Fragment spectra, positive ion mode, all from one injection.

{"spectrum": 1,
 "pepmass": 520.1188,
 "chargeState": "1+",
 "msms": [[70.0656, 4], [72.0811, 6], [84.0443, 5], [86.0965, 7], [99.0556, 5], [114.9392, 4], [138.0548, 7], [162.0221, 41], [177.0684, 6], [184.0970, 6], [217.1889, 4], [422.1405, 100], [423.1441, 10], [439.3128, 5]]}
Precursor loses H3PO4 to 422.1405. Fragments with one fitting formula: 86.0965 C5H12N+, 84.0443 C4H6NO+, 72.0811 C4H10N+. tR 1.4 min.

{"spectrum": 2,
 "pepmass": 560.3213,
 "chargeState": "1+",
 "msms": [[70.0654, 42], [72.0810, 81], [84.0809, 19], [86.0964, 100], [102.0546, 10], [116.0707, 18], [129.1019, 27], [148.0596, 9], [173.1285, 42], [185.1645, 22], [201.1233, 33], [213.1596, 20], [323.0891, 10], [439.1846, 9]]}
Fragments with one fitting formula: 116.0707 C5H10NO2+, 86.0964 C5H12N+, 84.0809 C5H10N+, 72.0810 C4H10N+, 70.0654 C4H8N+. Often a marker: 86.0964 (leucine or isoleucine immonium), 84.0809 (lysine or pipecolate immonium), 70.0654 (proline immonium); isomers are possible. tR 1.9 min.

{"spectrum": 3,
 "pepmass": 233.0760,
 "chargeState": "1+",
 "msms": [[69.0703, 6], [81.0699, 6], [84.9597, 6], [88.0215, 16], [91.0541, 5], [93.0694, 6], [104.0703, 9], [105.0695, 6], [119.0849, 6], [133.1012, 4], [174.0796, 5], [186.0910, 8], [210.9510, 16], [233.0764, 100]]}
Fragments with one fitting formula: 119.0849 C9H11+, 105.0695 C8H9+, 104.0703 C4H10NO2+, 93.0694 C7H9+, 81.0699 C6H9+. tR 2.8 min.

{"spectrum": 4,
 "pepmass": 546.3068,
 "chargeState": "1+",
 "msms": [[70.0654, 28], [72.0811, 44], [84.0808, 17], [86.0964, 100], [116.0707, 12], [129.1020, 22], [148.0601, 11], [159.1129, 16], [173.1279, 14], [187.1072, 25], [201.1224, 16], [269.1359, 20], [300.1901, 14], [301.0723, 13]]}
Fragments with one fitting formula: 116.0707 C5H10NO2+, 86.0964 C5H12N+, 84.0808 C5H10N+, 72.0811 C4H10N+, 70.0654 C4H8N+. Often a marker: 86.0964 (leucine or isoleucine immonium), 84.0808 (lysine or pipecolate immonium), 70.0654 (proline immonium); isomers are possible. tR 2.0 min.

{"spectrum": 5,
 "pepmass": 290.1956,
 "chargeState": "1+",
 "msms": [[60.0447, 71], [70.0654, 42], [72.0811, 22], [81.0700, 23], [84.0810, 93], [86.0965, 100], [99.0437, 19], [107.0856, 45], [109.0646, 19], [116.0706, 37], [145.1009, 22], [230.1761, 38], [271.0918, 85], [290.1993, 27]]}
Ion formula probably C14H28NO5+. Another ion of the same compound would help confirm this. Confidence 0.76. tR 2.2 min.

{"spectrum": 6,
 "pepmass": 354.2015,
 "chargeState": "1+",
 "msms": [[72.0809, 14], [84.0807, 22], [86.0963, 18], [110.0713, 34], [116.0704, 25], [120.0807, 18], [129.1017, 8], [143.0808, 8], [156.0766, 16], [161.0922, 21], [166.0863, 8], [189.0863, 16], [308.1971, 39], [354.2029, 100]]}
Assigned ions: 308.1971 C16H26N3O3+, 161.0922 C6H13N2O3+, 116.0704 C5H10NO2+, 110.0713 C5H8N3+, 86.0963 C5H12N+, 84.0807 C5H10N+. C17H28N3O5+; most likely C17H27N3O5 as [M+H]+. No structure assigned. Confidence 0.74. tR 1.3 min.

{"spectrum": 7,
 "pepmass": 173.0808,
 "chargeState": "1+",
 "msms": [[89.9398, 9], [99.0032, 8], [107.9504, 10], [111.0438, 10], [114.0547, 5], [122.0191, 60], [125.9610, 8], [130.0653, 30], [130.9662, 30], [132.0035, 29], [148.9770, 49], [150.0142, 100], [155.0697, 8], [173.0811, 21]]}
The ion is C8H13O4+. May be an in-source fragment. Much of the strong signal is not assigned to this ion. tR 2.3 min.

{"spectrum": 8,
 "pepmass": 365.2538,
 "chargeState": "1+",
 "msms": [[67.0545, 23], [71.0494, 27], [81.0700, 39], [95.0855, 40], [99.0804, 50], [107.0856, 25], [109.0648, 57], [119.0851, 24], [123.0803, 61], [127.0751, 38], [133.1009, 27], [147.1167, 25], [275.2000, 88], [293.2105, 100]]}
Candidate ion formulas, none certain: C19H33N4O3+, score 0.18. Fragments with one fitting formula: 147.1167 C11H15+, 133.1009 C10H13+, 95.0855 C7H11+, 81.0700 C6H9+, 71.0494 C4H7O+. tR 2.7 min.

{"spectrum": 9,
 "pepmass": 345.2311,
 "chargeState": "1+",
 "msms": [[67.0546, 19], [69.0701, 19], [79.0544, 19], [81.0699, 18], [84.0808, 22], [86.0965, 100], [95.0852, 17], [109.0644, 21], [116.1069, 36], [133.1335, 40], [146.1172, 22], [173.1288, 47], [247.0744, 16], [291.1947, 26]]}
Fragments with one fitting formula: 133.1335 C6H17N2O+, 86.0965 C5H12N+, 84.0808 C5H10N+, 69.0701 C5H9+, 67.0546 C5H7+. Often a marker: 86.0965 (leucine or isoleucine immonium), 84.0808 (lysine or pipecolate immonium); isomers are possible. tR 2.7 min.

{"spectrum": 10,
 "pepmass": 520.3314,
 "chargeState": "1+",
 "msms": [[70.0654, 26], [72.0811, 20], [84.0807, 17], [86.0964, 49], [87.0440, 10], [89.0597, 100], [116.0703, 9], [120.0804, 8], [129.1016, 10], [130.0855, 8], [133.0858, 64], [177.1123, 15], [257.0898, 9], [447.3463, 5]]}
Main product ions: 177.1123 C8H17O4+, 133.0858 C6H13O3+, 89.0597 C4H9O2+, 87.0440 C4H7O2+. Ion formula probably C22H50NO12+. Likely class: Organooxygen compounds. Confidence 0.81. tR 2.4 min.

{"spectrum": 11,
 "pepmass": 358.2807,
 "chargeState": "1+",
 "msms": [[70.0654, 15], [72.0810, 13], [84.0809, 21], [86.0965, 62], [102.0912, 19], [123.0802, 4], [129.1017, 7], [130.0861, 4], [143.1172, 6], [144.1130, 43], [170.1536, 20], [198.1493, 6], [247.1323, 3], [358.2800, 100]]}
Fragments with one fitting formula: 86.0965 C5H12N+, 84.0809 C5H10N+, 72.0810 C4H10N+, 70.0654 C4H8N+. Often a marker: 86.0965 (leucine or isoleucine immonium), 84.0809 (lysine or pipecolate immonium), 70.0654 (proline immonium); isomers are possible. tR 2.4 min.

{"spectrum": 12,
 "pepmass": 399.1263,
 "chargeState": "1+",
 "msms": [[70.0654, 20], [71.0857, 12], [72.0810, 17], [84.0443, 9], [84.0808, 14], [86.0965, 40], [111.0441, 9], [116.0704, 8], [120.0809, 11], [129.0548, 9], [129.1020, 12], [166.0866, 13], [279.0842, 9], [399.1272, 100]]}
Tentatively Riboflavin, Cc1cc2nc3c(=O)[nH]c(=O)nc-3n(CC(O)C(O)C(O)CO)c2cc1C (C17H20N4O6, [M+Na]+). Likely class: Pteridines and derivatives. Another ion of the same compound would help confirm this. Confidence 0.59. tR 2.0 min.

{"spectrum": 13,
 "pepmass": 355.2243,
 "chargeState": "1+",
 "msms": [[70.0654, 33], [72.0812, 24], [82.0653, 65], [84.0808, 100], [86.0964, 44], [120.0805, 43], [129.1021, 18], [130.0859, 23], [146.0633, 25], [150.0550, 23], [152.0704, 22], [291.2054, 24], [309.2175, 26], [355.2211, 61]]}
Fragments: 86.0964 C5H12N+, 84.0808 C5H10N+, 82.0653 C5H8N+. C18H31N2O5+; most likely C18H30N2O5 as [M+H]+. No structure assigned. Confidence 0.75. tR 2.1 min.

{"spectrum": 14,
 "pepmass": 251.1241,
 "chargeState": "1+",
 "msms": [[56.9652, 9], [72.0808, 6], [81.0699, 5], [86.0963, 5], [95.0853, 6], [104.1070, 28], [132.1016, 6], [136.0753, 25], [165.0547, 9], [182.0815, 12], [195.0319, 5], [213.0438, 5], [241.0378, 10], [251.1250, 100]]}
Candidate ion formulas, none certain: C9H19N2O6+, score 0.64. Top candidate: [M+H]+ of C9H18N2O6. Under C9H19N2O6+: fragment formulas: 136.0753 C8H10NO+, 132.1016 C6H14NO2+, 104.1070 C5H14NO+, 95.0853 C7H11+. tR 2.2 min.

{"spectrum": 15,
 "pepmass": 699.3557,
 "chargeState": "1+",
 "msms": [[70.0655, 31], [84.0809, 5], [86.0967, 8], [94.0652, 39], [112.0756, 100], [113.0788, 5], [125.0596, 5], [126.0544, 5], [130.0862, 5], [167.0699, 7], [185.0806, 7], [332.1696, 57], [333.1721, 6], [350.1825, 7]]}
Fragments with one fitting formula: 94.0652 C6H8N+, 86.0967 C5H12N+, 84.0809 C5H10N+, 70.0655 C4H8N+. Often a marker: 70.0655 (proline immonium); isomers are possible. tR 2.0 min.

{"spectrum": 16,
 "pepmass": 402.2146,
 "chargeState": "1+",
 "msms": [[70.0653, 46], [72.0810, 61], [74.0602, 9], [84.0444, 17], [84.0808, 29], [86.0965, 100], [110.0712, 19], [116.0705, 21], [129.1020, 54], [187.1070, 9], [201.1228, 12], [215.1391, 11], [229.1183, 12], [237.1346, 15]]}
Fragments with one fitting formula: 116.0705 C5H10NO2+, 86.0965 C5H12N+, 84.0808 C5H10N+, 72.0810 C4H10N+, 70.0653 C4H8N+. Often a marker: 86.0965 (leucine or isoleucine immonium), 84.0808 (lysine or pipecolate immonium), 70.0653 (proline immonium); isomers are possible. tR 1.7 min.

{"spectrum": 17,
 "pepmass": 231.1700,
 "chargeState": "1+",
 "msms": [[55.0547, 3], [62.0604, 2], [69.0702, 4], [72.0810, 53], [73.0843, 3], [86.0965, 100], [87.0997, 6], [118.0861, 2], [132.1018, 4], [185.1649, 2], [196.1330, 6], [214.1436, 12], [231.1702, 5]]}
Main product ions: 214.1436 C11H20NO3+, 196.1330 C11H18NO2+, 86.0965 C5H12N+, 72.0810 C4H10N+. C11H23N2O3+; most likely C11H22N2O3 as [M+H]+. No structure assigned. Likely class: Carboxylic acids and derivatives. Confidence 0.99. tR 2.2 min.
Candidates for C11H22N2O3 [M+H]+, with the chance of each: Valylleucine, CC(C)CC(NC(=O)C(N)C(C)C)C(=O)O (17%); ValylIsoleucine, CCC(C)C(NC(=O)C(N)C(C)C)C(=O)O (11%); not listed (72%)

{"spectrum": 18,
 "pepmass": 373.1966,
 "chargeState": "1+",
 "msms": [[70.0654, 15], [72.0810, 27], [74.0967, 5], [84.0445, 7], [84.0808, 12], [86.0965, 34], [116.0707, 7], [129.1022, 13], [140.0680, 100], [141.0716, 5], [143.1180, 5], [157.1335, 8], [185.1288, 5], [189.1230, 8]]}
Fragments with one fitting formula: 86.0965 C5H12N+, 84.0808 C5H10N+, 84.0445 C4H6NO+, 72.0810 C4H10N+, 70.0654 C4H8N+. Often a marker: 86.0965 (leucine or isoleucine immonium); isomers are possible. tR 1.6 min.

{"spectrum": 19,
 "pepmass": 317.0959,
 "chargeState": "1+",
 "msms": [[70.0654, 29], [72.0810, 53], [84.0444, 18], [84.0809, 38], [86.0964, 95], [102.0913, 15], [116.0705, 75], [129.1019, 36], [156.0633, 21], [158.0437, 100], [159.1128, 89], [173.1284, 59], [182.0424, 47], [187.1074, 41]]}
Peaks explained: 116.0705 C5H10NO2+, 86.0964 C5H12N+, 84.0809 C5H10N+, 72.0810 C4H10N+. Ion formula probably C11H14N6NaO4+. Confidence 0.59. tR 1.7 min.

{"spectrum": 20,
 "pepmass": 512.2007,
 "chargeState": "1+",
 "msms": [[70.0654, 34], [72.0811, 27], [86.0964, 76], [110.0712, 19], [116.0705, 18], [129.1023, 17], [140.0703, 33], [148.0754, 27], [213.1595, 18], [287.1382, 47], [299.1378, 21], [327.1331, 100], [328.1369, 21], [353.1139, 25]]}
Ion formula probably C26H30N3O8+. This scan alone may not settle the call. Confidence 0.74. tR 2.4 min.

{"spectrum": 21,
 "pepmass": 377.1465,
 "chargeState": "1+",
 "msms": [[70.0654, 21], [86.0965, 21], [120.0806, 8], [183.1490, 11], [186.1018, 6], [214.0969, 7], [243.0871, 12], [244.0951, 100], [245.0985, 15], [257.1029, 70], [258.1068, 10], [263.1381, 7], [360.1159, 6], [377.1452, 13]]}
Fragments: 214.0969 C12H12N3O+, 120.0806 C8H10N+, 86.0965 C5H12N+, 70.0654 C4H8N+. Tentatively Riboflavin, Cc1cc2nc3c(=O)[nH]c(=O)nc-3n(CC(O)C(O)C(O)CO)c2cc1C (C17H20N4O6, [M+H]+). Confidence 0.56. tR 2.5 min.
Candidates for C17H20N4O6 [M+H]+, with the chance of each: Riboflavin, Cc1cc2nc3c(=O)[nH]c(=O)nc-3n(CC(O)C(O)C(O)CO)c2cc1C (56%); not listed (44%)

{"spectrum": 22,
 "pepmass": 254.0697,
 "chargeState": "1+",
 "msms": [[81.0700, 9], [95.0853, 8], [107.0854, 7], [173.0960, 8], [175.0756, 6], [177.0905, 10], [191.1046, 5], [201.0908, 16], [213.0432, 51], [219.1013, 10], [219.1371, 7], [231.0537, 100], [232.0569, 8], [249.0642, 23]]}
Fragments with one fitting formula: 107.0854 C8H11+, 95.0853 C7H11+, 81.0700 C6H9+. tR 2.3 min.

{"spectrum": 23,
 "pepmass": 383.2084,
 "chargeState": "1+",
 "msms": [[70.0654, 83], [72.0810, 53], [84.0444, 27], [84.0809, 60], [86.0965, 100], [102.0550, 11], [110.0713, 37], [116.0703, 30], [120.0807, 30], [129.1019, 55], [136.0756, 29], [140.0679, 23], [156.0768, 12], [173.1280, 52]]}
Fragments with one fitting formula: 120.0807 C8H10N+, 86.0965 C5H12N+, 84.0809 C5H10N+, 72.0810 C4H10N+, 70.0654 C4H8N+. Often a marker: 120.0807 (phenylalanine immonium), 86.0965 (leucine or isoleucine immonium), 84.0809 (lysine or pipecolate immonium); isomers are possible. tR 1.8 min.

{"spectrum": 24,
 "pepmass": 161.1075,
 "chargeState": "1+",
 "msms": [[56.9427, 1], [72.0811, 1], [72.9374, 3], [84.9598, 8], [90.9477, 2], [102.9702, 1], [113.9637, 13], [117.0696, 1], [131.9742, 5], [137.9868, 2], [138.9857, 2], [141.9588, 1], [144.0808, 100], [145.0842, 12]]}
C10H13N2+; most likely C10H12N2 as [M+H]+. No structure assigned. Confidence 0.73. tR 1.3 min.
Candidates for C10H12N2 [M+H]+, with the chance of each: Tryptamine, NCCc1c[nH]c2ccccc12 (17%); (2-methyl-3H-indol-5-yl)methanamine, CC1=Nc2ccc(CN)cc2C1 (5%); not listed (78%)

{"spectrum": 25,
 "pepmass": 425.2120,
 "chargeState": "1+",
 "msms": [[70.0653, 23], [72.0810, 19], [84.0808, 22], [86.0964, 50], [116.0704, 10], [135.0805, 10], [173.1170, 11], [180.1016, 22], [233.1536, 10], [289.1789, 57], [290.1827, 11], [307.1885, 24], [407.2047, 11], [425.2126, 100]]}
Fragments with one fitting formula: 116.0704 C5H10NO2+, 86.0964 C5H12N+, 84.0808 C5H10N+, 72.0810 C4H10N+, 70.0653 C4H8N+. Often a marker: 86.0964 (leucine or isoleucine immonium), 84.0808 (lysine or pipecolate immonium), 70.0653 (proline immonium); isomers are possible. tR 2.7 min.

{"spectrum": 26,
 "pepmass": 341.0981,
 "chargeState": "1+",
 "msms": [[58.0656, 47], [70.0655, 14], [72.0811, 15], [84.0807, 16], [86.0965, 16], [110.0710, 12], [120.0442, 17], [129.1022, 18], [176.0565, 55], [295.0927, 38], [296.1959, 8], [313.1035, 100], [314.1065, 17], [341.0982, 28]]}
Main product ions: 313.1035 C14H13N6O3+, 176.0565 C7H6N5O+. C15H13N6O4+; most likely C15H12N6O4 as [M+H]+. No structure assigned. Likely class: Pteridines and derivatives. Confidence 0.75. tR 1.6 min.
Candidates for C15H12N6O4 [M+H]+, with the chance of each: Nc1nc2ncc(CN(C=O)c3ccc(C(=O)O)cc3)nc2c(=O)[nH]1 (44%); Nc1nc2ncc(CNc3ccc(C(=O)C(=O)O)cc3)nc2c(=O)[nH]1 (12%); Nc1nc2ncc(CNc3ccc(C(=O)OC=O)cc3)nc2c(=O)[nH]1 (in silico) (3%); not listed (41%)

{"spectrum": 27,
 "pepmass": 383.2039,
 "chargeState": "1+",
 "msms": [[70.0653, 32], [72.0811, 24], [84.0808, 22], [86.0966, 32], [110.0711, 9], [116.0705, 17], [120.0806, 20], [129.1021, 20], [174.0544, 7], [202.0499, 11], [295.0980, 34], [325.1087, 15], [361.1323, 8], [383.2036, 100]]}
Fragments with one fitting formula: 120.0806 C8H10N+, 86.0966 C5H12N+, 84.0808 C5H10N+, 72.0811 C4H10N+, 70.0653 C4H8N+. Often a marker: 120.0806 (phenylalanine immonium), 86.0966 (leucine or isoleucine immonium), 84.0808 (lysine or pipecolate immonium); isomers are possible. tR 2.1 min.

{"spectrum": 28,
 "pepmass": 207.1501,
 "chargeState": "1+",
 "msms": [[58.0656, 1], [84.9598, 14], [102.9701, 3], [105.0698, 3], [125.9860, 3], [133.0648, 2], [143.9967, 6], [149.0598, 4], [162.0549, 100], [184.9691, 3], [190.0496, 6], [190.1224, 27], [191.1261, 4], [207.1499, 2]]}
Ion formula probably C12H19N2O+. May be an in-source fragment. Much of the strong signal is not assigned to this ion. tR 1.5 min.

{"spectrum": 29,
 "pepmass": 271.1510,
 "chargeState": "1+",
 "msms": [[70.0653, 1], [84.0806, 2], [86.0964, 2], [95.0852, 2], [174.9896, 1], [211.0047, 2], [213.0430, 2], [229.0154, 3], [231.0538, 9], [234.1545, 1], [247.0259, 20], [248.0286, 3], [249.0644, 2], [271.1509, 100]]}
Fragments with one fitting formula: 95.0852 C7H11+, 86.0964 C5H12N+, 84.0806 C5H10N+, 70.0653 C4H8N+. tR 2.2 min.

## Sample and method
Organism or sample type: Mus musculus
Instrument: Q Exactive
Preparation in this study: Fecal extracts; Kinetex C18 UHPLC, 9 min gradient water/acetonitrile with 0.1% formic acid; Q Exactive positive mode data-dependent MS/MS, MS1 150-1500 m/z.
Material: feces
Method: C18 UHPLC, Q Exactive, positive mode
Strain: C57BL/6N
Project: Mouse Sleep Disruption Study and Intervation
